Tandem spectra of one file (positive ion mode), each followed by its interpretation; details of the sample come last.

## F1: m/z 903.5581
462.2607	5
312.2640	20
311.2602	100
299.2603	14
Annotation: Tentatively the lipid LPE 16:1 (C21H42NO7P, [2M+H]+). Another ion of the same compound would help confirm this. tR 6.3 min.

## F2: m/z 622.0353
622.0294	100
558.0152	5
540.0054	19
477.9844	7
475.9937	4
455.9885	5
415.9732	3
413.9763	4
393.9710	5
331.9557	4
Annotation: Reads as inorganic or metal-containing ion. This scan alone may not settle the call. tR 8.9 min.

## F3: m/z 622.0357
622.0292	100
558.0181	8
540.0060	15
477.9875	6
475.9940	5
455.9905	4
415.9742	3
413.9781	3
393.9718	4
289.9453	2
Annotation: Reads as inorganic or metal-containing ion. This scan alone may not settle the call. tR 9.5 min.

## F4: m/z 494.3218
354.3106	26
353.3068	100	C22H41O3+
327.2881	5	C20H39O3+
323.3194	4
322.3147	12	C21H40NO+
Annotation: Tentatively the lipid LPE 19:1 (C24H48NO7P, [M+H]+). tR 7.5 min.

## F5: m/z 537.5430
299.3062	10	C18H39N2O+
299.0621	7
283.2825	20
282.2817	100	C18H36NO+
281.2961	14	C18H37N2+
281.0494	5
Annotation: Tentatively N-[2-(hexadecanoylamino)ethyl]hexadecanamide, CCCCCCCCCCCCCCCC(=O)NCCNC(=O)CCCCCCCCCCCCCCC or a related isomer (C34H68N2O2, [M+H]+). tR 11.6 min.
Chance of each structure for C34H68N2O2 [M+H]+: N-[2-(hexadecanoylamino)ethyl]hexadecanamide, CCCCCCCCCCCCCCCC(=O)NCCNC(=O)CCCCCCCCCCCCCCC (68%); other (32%)

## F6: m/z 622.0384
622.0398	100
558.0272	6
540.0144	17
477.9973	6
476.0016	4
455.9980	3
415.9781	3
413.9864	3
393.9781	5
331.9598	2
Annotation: Reads as inorganic or metal-containing ion. tR 14.0 min.

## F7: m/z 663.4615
607.3888	18	C38H56O4P+ (loss of C4H8)
552.3297	26
551.3249	58
497.2658	8
496.2663	32
495.2639	100	C30H40O4P+
440.2036	14
439.2020	44	C26H32O4P+
383.1395	23	C22H24O4P+
327.0693	8
Annotation: Likely Tris(2,4-di-tert-butylphenyl)phosphate, CC(C)(C)c1ccc(OP(=O)(Oc2ccc(C(C)(C)C)cc2C(C)(C)C)Oc2ccc(C(C)(C)C)cc2C(C)(C)C)c(C(C)(C)C)c1 (C42H63O4P, [M+H]+). tR 12.4 min.
Chance of each structure for C42H63O4P [M+H]+: Tris(2,4-di-tert-butylphenyl)phosphate, CC(C)(C)c1ccc(OP(=O)(Oc2ccc(C(C)(C)C)cc2C(C)(C)C)Oc2ccc(C(C)(C)C)cc2C(C)(C)C)c(C(C)(C)C)c1 (84%); other (16%)

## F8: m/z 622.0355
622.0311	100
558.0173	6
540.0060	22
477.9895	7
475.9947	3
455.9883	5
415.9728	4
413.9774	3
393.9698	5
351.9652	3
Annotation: Reads as inorganic or metal-containing ion. This scan alone may not settle the call. tR 6.9 min.

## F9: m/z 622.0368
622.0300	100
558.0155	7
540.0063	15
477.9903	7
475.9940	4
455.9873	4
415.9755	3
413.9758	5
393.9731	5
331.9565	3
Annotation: Reads as inorganic or metal-containing ion. This scan alone may not settle the call. tR 10.2 min.

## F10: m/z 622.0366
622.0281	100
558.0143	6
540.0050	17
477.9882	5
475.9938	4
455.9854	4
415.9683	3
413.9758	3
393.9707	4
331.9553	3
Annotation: Reads as inorganic or metal-containing ion. This scan alone may not settle the call. tR 13.4 min.

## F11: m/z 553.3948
553.3901	17	C30H58NaO5S+ (precursor)
315.1785	4
314.1846	15
313.1812	100	C15H30NaO3S+
312.1768	4
263.1963	8
Annotation: Likely formula C30H58O5S ([M+Na]+, ion C30H58NaO5S+). tR 11.5 min.
Chance of each structure for C30H58O5S [M+Na]+: Didodecyl 3,3'-sulphinylbispropionate, CCCCCCCCCCCCOC(=O)CC[S+]([O-])CCC(=O)OCCCCCCCCCCCC (37%); other (63%)

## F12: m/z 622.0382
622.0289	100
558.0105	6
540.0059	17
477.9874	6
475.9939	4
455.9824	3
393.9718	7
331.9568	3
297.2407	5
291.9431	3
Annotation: Reads as inorganic or metal-containing ion. This scan alone may not settle the call. tR 8.1 min.

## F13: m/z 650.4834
511.4604	6
510.4596	38
509.4570	100	C32H61O4+
299.2596	7	C18H35O3+
268.2651	7	C17H34NO+
254.2528	6
211.2069	10	C14H27O+
Annotation: Ion formula probably C34H69NO8P+. This scan alone may not settle the call. tR 10.6 min.

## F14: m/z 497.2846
497.2787	100	C28H43NaO4P+ (precursor)
442.2165	12
441.2151	48	C24H35NaO4P+ (loss of C4H8)
385.1572	4	C20H27NaO4P+
Annotation: Likely formula C28H43O4P ([M+Na]+, ion C28H43NaO4P+). Another ion of the same compound would help confirm this. tR 9.0 min.

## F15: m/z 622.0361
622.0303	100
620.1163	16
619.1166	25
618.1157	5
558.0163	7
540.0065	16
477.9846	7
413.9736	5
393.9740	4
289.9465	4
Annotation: Reads as inorganic or metal-containing ion. This scan alone may not settle the call. tR 11.0 min.

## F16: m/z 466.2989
326.2802	22
325.2762	100	C20H37O3+
294.2825	16	C19H36NO+
Annotation: Tentatively the lipid LPE 17:1 (C22H44NO7P, [M+H]+). tR 6.7 min.

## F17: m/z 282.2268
282.2239	100	C17H32NS+ (precursor)
211.1373	12
210.1296	9
135.1013	5
134.0980	39	C9H12N+
106.0655	2	C7H8N+
Annotation: Ion formula probably C17H32NS+. tR 9.3 min.

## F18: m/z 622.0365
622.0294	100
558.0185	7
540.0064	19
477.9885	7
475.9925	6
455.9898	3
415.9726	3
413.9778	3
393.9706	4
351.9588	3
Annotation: Reads as inorganic or metal-containing ion. This scan alone may not settle the call. tR 7.6 min.

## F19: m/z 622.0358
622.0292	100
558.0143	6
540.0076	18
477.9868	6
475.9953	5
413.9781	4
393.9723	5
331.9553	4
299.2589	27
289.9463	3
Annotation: Reads as inorganic or metal-containing ion. This scan alone may not settle the call. tR 6.2 min.

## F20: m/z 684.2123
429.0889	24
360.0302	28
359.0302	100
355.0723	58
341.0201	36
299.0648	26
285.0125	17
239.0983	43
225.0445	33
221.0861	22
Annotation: Reads as siloxane background ion. tR 12.6 min.

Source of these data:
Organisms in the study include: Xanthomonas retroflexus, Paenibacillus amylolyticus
Acquired on: microTOF LC
Medium: 50% tryptic soy agar
Extract: pooled methanol, butanol and ethyl acetate
Time: 24 h
Study: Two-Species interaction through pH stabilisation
